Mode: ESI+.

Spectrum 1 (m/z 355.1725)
149.0597 999 C9H9O2+
355.1728 441 C16H28NaO7+ (precursor)
105.0335 357 C7H5O+
103.0753 172 C5H11O2+
163.0754 76 C10H11O2+
104.0790 73
313.1813 69
145.0648 54 C10H9O+
193.0864 39
81.0701 38
Result: Tentative composition C16H28NaO7+. The call may need more than this one scan. Elutes at 289 s.

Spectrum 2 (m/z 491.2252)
491.2254 999 C24H36NaO9+ (precursor)
271.1148 211 C11H20NaO6+
375.1415 106 C18H24NaO7+
369.1900 106 C19H29O7+
149.0601 94 C9H9O2+
107.0853 50 C8H11+
157.0837 49 C6H14NaO3+
105.0333 47 C7H5O+
261.1087 39 C13H18NaO4+
119.0858 32 C9H11+
97.0645 32 C6H9O+
81.0698 31 C6H9+
95.0493 30 C6H7O+
141.0897 28
Result: Ion C24H36NaO9+, likely [M+Na]+ of C24H36O9; structure open. Class: Benzene and substituted derivatives. Elutes at 290 s.

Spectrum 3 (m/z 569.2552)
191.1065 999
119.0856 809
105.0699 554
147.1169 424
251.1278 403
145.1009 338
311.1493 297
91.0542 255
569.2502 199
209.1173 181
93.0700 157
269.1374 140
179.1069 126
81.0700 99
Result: Fragments with one fitting formula: 147.1169 C11H15+, 145.1009 C11H13+, 119.0856 C9H11+, 105.0699 C8H9+, 93.0700 C7H9+, 91.0542 C7H7+, 81.0700 C6H9+. Possible markers: 91.0542 (benzyl or tropylium). Elutes at 291 s.

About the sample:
Source: Homo sapiens
MS platform: Q Exactive
Study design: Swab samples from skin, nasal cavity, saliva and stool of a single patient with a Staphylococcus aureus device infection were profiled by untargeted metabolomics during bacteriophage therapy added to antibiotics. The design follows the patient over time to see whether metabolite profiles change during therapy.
Sample metadata: treatment: bacteriophage therapy with antibiotics; extract: ethanol-water (1:1); clinical group: Staphylococcus aureus device infection; material: nasal cavity swab; method: C18 reverse phase, positive ESI, Q Exactive; time: day 17
Title: Bacteriophage
